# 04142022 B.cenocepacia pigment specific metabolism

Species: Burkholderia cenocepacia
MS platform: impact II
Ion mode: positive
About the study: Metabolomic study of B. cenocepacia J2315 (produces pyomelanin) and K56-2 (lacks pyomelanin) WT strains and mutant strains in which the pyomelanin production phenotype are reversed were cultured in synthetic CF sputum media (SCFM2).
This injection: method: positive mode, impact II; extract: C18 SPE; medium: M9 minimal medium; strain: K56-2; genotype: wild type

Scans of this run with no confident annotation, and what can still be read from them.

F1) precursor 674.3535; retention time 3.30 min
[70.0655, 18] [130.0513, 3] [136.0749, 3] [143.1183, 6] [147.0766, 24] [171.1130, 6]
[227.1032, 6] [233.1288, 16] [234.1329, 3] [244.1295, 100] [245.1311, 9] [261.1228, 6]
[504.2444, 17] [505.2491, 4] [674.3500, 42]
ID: Tentatively CC(N)C(=O)NC(C(=O)N1CCCC1C(=O)NC(Cc1ccc(O)cc1)C(=O)N1CCCC1C(=O)NC(CCC(N)=O)C(=O)O)C(C)C or a related isomer (C32H47N7O9, [M+H]+). Confidence 0.55.
Fragment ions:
674.3500 precursor
261.1228 C14H17N2O3+
233.1288 C13H17N2O2+
171.1130 C8H15N2O2+
147.0766 C5H11N2O3+
143.1183 C7H15N2O+
70.0655 C4H8N+
Possible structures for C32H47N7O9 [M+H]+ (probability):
CC(N)C(=O)NC(C(=O)N1CCCC1C(=O)NC(Cc1ccc(O)cc1)C(=O)N1CCCC1C(=O)NC(CCC(N)=O)C(=O)O)C(C)C (0.55)
not listed (0.45)

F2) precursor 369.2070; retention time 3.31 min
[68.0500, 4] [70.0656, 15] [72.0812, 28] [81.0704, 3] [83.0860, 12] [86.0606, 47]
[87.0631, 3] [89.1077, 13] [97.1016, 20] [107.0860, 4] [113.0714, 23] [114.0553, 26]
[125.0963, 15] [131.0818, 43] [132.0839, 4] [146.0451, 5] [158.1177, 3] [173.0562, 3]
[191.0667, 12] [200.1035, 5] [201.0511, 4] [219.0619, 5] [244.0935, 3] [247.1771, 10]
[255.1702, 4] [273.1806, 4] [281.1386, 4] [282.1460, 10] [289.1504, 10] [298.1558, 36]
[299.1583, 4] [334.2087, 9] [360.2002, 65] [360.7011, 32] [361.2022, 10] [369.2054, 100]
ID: Small ions: 114.0553 C5H8NO2+, 113.0714 C5H9N2O+, 107.0860 C8H11+, 97.1016 C7H13+, 89.1077 C4H13N2+, 86.0606 C4H8NO+, 83.0860 C6H11+, 72.0812 C4H10N+, 70.0656 C4H8N+, 68.0500 C4H6N+. Commonly read as 70.0656 (proline immonium), though other structures fit.

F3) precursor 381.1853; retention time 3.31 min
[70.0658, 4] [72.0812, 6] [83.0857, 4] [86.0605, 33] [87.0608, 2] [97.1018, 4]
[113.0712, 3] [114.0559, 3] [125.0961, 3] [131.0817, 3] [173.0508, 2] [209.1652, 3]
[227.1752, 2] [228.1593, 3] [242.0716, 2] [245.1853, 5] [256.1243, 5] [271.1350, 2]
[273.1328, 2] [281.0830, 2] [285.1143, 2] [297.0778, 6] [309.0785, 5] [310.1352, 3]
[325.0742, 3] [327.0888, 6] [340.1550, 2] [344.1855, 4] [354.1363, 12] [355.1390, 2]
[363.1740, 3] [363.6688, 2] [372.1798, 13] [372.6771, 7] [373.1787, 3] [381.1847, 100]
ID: Small ions: 114.0559 C5H8NO2+, 113.0712 C5H9N2O+, 97.1018 C7H13+, 86.0605 C4H8NO+, 83.0857 C6H11+, 72.0812 C4H10N+, 70.0658 C4H8N+.

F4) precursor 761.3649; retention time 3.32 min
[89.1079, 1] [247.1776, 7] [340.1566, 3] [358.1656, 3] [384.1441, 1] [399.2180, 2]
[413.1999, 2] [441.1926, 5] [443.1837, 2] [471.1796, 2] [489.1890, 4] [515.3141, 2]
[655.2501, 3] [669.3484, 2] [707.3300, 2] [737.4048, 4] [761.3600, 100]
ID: Mass differences fit 3 H2O to 707.3300. Small ions: 89.1079 C4H13N2+.

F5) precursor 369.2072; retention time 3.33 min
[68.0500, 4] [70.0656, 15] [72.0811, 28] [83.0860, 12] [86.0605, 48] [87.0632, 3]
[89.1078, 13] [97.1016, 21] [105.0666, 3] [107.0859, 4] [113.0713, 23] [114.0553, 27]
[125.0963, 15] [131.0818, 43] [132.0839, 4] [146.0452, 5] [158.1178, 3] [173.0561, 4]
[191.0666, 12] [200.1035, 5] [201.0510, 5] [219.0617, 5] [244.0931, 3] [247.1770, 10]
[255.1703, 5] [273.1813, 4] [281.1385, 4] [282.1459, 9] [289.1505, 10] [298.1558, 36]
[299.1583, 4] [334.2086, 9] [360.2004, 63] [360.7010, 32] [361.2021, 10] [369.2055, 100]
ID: Small ions: 114.0553 C5H8NO2+, 113.0713 C5H9N2O+, 107.0859 C8H11+, 97.1016 C7H13+, 89.1078 C4H13N2+, 86.0605 C4H8NO+, 83.0860 C6H11+, 72.0811 C4H10N+, 70.0656 C4H8N+, 68.0500 C4H6N+. Commonly read as 70.0656 (proline immonium), though other structures fit.

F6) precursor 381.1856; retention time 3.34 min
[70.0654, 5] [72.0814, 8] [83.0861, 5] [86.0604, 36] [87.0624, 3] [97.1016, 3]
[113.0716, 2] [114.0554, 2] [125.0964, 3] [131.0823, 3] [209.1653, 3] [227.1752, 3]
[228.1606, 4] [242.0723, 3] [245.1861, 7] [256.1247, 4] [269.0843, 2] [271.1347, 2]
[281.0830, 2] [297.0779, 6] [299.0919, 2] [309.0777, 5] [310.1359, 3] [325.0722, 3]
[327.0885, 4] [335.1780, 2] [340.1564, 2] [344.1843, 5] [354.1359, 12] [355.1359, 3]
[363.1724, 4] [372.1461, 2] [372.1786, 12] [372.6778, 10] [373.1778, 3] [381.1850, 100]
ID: Small ions: 114.0554 C5H8NO2+, 113.0716 C5H9N2O+, 97.1016 C7H13+, 86.0604 C4H8NO+, 83.0861 C6H11+, 72.0814 C4H10N+, 70.0654 C4H8N+.

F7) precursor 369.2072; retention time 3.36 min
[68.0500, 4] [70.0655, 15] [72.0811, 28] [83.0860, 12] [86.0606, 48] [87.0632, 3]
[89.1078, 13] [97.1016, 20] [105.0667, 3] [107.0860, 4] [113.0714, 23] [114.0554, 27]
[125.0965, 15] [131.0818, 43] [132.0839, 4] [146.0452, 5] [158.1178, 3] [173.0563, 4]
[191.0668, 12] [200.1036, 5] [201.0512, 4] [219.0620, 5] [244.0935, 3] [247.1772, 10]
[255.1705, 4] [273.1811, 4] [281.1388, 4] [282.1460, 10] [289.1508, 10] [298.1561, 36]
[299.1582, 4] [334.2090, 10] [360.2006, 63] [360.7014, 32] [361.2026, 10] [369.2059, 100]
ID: Small ions: 114.0554 C5H8NO2+, 113.0714 C5H9N2O+, 107.0860 C8H11+, 97.1016 C7H13+, 89.1078 C4H13N2+, 86.0606 C4H8NO+, 83.0860 C6H11+, 72.0811 C4H10N+, 70.0655 C4H8N+, 68.0500 C4H6N+. Commonly read as 70.0655 (proline immonium), though other structures fit.

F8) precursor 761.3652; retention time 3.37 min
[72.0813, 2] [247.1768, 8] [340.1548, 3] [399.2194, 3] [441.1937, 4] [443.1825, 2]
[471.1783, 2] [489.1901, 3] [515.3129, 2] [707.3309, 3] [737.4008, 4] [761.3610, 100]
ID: Mass differences fit 3 H2O to 707.3309. Small ions: 72.0813 C4H10N+.

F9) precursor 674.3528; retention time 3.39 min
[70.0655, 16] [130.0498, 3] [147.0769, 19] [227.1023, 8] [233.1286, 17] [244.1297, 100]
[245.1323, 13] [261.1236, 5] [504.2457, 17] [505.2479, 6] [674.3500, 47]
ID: Tentatively CC(N)C(=O)NC(C(=O)N1CCCC1C(=O)NC(Cc1ccc(O)cc1)C(=O)N1CCCC1C(=O)NC(CCC(N)=O)C(=O)O)C(C)C or a related isomer (C32H47N7O9, [M+H]+). Confidence 0.50.
Fragment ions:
674.3500 precursor
261.1236 C14H17N2O3+
233.1286 C13H17N2O2+
227.1023 C10H15N2O4+
147.0769 C5H11N2O3+
70.0655 C4H8N+
Possible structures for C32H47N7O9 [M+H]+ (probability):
CC(N)C(=O)NC(C(=O)N1CCCC1C(=O)NC(Cc1ccc(O)cc1)C(=O)N1CCCC1C(=O)NC(CCC(N)=O)C(=O)O)C(C)C (0.50)
not listed (0.50)

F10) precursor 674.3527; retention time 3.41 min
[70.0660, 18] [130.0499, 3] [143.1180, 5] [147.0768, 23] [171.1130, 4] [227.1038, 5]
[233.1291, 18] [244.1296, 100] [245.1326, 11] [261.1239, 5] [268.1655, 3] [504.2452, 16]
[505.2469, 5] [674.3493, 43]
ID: Tentatively CC(N)C(=O)NC(C(=O)N1CCCC1C(=O)NC(Cc1ccc(O)cc1)C(=O)N1CCCC1C(=O)NC(CCC(N)=O)C(=O)O)C(C)C or a related isomer (C32H47N7O9, [M+H]+). Confidence 0.55.
Fragment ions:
674.3493 precursor
261.1239 C14H17N2O3+
233.1291 C13H17N2O2+
147.0768 C5H11N2O3+
143.1180 C7H15N2O+
70.0660 C4H8N+
Possible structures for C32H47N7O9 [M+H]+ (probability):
CC(N)C(=O)NC(C(=O)N1CCCC1C(=O)NC(Cc1ccc(O)cc1)C(=O)N1CCCC1C(=O)NC(CCC(N)=O)C(=O)O)C(C)C (0.55)
not listed (0.45)

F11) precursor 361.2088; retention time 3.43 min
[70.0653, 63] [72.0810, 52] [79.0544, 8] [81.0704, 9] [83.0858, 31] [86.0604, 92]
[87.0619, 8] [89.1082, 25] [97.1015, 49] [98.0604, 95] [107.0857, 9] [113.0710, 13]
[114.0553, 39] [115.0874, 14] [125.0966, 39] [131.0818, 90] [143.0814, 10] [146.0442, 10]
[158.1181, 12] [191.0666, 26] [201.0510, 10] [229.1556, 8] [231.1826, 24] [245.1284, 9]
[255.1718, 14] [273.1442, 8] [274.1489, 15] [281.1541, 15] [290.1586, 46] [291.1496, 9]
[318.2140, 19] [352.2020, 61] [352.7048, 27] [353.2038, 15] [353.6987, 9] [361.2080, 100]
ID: Small ions: 115.0874 C5H11N2O+, 114.0553 C5H8NO2+, 113.0710 C5H9N2O+, 107.0857 C8H11+, 97.1015 C7H13+, 89.1082 C4H13N2+, 86.0604 C4H8NO+, 83.0858 C6H11+, 81.0704 C6H9+, 79.0544 C6H7+, 72.0810 C4H10N+, 70.0653 C4H8N+. Commonly read as 70.0653 (proline immonium), though other structures fit.

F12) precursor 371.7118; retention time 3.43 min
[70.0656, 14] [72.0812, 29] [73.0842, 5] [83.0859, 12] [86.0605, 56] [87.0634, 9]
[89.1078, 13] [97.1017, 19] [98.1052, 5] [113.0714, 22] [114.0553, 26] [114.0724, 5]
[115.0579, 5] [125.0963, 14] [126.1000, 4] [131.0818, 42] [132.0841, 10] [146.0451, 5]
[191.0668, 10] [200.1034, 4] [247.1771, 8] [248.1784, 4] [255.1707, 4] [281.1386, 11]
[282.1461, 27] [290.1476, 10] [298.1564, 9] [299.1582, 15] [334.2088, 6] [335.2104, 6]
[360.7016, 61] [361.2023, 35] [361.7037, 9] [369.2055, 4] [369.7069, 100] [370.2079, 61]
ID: Small ions: 114.0553 C5H8NO2+, 113.0714 C5H9N2O+, 97.1017 C7H13+, 89.1078 C4H13N2+, 86.0605 C4H8NO+, 83.0859 C6H11+, 72.0812 C4H10N+, 70.0656 C4H8N+.

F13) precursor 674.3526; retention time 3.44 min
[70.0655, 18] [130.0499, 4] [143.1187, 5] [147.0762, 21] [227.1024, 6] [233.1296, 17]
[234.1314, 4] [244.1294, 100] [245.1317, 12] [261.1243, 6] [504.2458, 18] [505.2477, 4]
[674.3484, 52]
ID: Tentatively CC(N)C(=O)NC(C(=O)N1CCCC1C(=O)NC(Cc1ccc(O)cc1)C(=O)N1CCCC1C(=O)NC(CCC(N)=O)C(=O)O)C(C)C or a related isomer (C32H47N7O9, [M+H]+). Confidence 0.55.
Fragment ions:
674.3484 precursor
261.1243 C14H17N2O3+
233.1296 C13H17N2O2+
147.0762 C5H11N2O3+
143.1187 C7H15N2O+
130.0499 C5H8NO3+
70.0655 C4H8N+
Possible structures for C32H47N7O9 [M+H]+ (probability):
CC(N)C(=O)NC(C(=O)N1CCCC1C(=O)NC(Cc1ccc(O)cc1)C(=O)N1CCCC1C(=O)NC(CCC(N)=O)C(=O)O)C(C)C (0.55)
not listed (0.45)

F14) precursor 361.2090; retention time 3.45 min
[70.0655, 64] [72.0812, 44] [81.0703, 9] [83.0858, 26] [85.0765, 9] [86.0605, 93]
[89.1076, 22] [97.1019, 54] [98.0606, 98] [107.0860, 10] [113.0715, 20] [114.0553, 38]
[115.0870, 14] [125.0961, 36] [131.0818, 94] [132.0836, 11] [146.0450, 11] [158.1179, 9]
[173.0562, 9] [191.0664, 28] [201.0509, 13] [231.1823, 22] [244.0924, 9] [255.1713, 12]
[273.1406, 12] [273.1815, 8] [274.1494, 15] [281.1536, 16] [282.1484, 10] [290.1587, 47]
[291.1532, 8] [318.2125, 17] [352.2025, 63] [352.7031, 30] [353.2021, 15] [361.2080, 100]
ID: Ion formula probably C15H29N4O6+. This spectrum alone may not be enough to confirm it. Confidence 0.78.
Fragment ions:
361.2080 precursor
291.1532 C12H23N2O6+
273.1815 C13H25N2O4+
255.1713 C13H23N2O3+
244.0924 C9H14N3O5+
231.1823 C10H23N4O2+
201.0509 C7H9N2O5+
191.0664 C6H11N2O5+
173.0562 C6H9N2O4+
158.1179 C8H16NO2+
146.0450 C5H8NO4+
131.0818 C5H11N2O2+
125.0961 C8H13O+
115.0870 C5H11N2O+
114.0553 C5H8NO2+
113.0715 C5H9N2O+
107.0860 C8H11+
98.0606 C5H8NO+
97.1019 C7H13+
89.1076 C4H13N2+
86.0605 C4H8NO+
85.0765 C4H9N2+
83.0858 C6H11+
81.0703 C6H9+
72.0812 C4H10N+
70.0655 C4H8N+
Possible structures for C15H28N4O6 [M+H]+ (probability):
Ile-Gln-Thr, CCC(C)C(N)C(=O)NC(CCC(N)=O)C(=O)NC(C(=O)O)C(C)O (0.17)
Leu-Gln-Thr, CC(C)CC(N)C(=O)NC(CCC(N)=O)C(=O)NC(C(=O)O)C(C)O (0.05)
not listed (0.78)

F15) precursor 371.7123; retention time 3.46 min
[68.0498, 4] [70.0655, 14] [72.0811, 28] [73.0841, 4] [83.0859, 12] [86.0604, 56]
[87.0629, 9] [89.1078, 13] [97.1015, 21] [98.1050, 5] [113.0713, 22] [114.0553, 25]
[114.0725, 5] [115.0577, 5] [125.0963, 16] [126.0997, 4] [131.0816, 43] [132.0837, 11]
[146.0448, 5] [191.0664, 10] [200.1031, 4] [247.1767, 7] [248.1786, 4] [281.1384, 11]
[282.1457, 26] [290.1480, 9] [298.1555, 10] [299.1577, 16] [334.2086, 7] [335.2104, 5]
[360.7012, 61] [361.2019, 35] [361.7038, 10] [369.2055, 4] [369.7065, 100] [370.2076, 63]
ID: Small ions: 114.0553 C5H8NO2+, 113.0713 C5H9N2O+, 97.1015 C7H13+, 89.1078 C4H13N2+, 86.0604 C4H8NO+, 83.0859 C6H11+, 72.0811 C4H10N+, 70.0655 C4H8N+.
